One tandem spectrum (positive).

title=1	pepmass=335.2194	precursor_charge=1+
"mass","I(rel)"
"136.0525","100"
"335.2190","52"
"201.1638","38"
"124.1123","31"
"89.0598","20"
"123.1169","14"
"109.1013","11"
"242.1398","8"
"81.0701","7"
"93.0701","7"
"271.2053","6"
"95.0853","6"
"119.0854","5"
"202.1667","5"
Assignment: Best ion formula, uncertain: C18H32NaO4+. A better scan would help confirm this. (p = 0.85). tR 3.7 min.
Fragment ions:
- 81.0701 C6H9+
- 93.0701 C7H9+
- 95.0853 C7H11+
- 109.1013 C8H13+
- 119.0854 C9H11+
- 123.1169 C9H15+
- 136.0525 C8H8O2+•
- 201.1638 C15H21+
- 335.2190 precursor

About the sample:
Source given for the study: environmental samples
MS platform: Q Exactive
Preparation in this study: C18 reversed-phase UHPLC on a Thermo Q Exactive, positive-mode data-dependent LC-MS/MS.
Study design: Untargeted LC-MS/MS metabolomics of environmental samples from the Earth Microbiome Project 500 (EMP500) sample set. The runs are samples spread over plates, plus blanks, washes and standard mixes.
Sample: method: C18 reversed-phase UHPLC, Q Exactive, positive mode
Title: EMP 500 Metabolomics
